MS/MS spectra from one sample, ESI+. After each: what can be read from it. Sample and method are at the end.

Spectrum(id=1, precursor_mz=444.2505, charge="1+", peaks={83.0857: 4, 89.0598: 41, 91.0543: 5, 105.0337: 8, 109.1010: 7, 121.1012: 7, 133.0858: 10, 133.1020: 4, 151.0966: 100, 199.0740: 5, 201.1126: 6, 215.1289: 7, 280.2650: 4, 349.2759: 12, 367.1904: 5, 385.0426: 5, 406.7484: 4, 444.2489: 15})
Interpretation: Ranked ion formulas (unconfirmed): C22H39NO6P+ (89% of fragment height). If right, neutral C22H38NO6P, [M+H]+. Under C22H39NO6P+: peaks explained: 349.2759 C22H37O3+, 280.2650 C18H34NO+, 199.0740 C6H16O5P+, 133.1020 C10H13+, 121.1012 C9H13+, 109.1010 C8H13+, 105.0337 C7H5O+, 91.0543 C7H7+, 83.0857 C6H11+. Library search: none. Observed at 649 s.

Spectrum(id=2, precursor_mz=364.1964, charge="1+", peaks={83.0497: (5, "C5H7O+"), 101.0598: (24, "C5H9O2+"), 108.9068: 1, 111.0442: (41, "C6H7O2+"), 119.0862: 1, 129.0547: (53, "C6H9O3+"), 147.0653: (40, "C6H11O4+"), 183.1017: (15, "C10H15O3+ (loss of C6H15NO5)"), 199.1766: 1, 201.1122: (100, "C10H17O4+ (loss of C6H13NO4)"), 287.7410: 1, 311.1504: 2, 329.1608: (6, "C16H25O7+ (loss of H2O + NH3)"), 347.1125: 1, 347.1500: 2, 347.1898: 2})
Interpretation: Tentatively 6-[4-(5-carboxypentanoyloxy)butoxy]-6-oxohexanoic acid, O=C(O)CCCCC(=O)OCCCCOC(=O)CCCCC(=O)O or a related isomer (C16H26O8, [M+NH4]+). Observed at 900 s.
Structure candidates for C16H26O8 [M+NH4]+, most likely first: 37% 6-[4-(5-carboxypentanoyloxy)butoxy]-6-oxohexanoic acid, O=C(O)CCCCC(=O)OCCCCOC(=O)CCCCC(=O)O | 15% 6-[3-(5-carboxypentanoyloxy)butoxy]-6-oxohexanoic acid, CC(CCOC(=O)CCCCC(=O)O)OC(=O)CCCCC(=O)O | 48% other

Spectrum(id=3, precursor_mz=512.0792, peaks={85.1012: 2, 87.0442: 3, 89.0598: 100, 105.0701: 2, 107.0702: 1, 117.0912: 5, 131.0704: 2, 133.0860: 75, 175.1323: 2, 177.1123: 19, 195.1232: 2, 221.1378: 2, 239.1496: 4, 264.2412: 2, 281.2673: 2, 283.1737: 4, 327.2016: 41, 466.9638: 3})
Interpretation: Fragments with one fitting formula: 133.0860 C6H13O3+, 117.0912 C6H13O2+, 89.0598 C4H9O2+. Possible markers: 133.0860 (polyethylene glycol unit), 89.0598 (polyethylene glycol unit). No formula scored well. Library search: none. Observed at 656 s.

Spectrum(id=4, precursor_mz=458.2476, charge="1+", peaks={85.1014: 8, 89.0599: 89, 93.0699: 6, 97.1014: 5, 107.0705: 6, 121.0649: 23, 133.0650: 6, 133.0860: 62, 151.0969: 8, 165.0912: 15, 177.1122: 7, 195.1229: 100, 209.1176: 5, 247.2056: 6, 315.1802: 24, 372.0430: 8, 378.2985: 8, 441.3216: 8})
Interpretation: Fragments with one fitting formula: 133.0860 C6H13O3+, 107.0705 C4H11O3+, 93.0699 C7H9+, 89.0599 C4H9O2+, 85.1014 C6H13+. Possible markers: 133.0860 (polyethylene glycol unit), 89.0599 (polyethylene glycol unit). No formula scored well. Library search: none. Observed at 650 s.

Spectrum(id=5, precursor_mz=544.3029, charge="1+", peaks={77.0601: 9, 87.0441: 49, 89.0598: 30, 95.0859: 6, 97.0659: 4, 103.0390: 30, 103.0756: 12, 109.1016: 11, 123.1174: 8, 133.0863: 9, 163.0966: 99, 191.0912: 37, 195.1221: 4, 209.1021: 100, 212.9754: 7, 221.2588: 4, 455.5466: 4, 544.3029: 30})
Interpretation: Fragments with one fitting formula: 133.0863 C6H13O3+, 123.1174 C9H15+, 109.1016 C8H13+, 103.0756 C5H11O2+, 103.0390 C4H7O3+, 95.0859 C7H11+, 89.0598 C4H9O2+, 87.0441 C4H7O2+, 77.0601 C3H9O2+. Possible markers: 89.0598 (polyethylene glycol unit). Ranked ion formulas (unconfirmed): C27H47NO8P+ (88% of fragment height); C29H42N3O7+ (88% of fragment height). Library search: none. Observed at 670 s.

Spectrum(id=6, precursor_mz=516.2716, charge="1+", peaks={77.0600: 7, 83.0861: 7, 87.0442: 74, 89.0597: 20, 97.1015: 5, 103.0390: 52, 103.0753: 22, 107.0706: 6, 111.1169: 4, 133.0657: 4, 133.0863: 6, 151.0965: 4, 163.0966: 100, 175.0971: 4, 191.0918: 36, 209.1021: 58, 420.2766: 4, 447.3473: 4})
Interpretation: Fragments with one fitting formula: 133.0863 C6H13O3+, 107.0706 C4H11O3+, 103.0390 C4H7O3+, 89.0597 C4H9O2+, 87.0442 C4H7O2+, 83.0861 C6H11+, 77.0600 C3H9O2+. Possible markers: 89.0597 (polyethylene glycol unit). Ranked ion formulas (unconfirmed): C25H43NO8P+ (97% of fragment height). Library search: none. Observed at 672 s.

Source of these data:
Source given for the study: environmental samples
Acquired on: Q Exactive
Study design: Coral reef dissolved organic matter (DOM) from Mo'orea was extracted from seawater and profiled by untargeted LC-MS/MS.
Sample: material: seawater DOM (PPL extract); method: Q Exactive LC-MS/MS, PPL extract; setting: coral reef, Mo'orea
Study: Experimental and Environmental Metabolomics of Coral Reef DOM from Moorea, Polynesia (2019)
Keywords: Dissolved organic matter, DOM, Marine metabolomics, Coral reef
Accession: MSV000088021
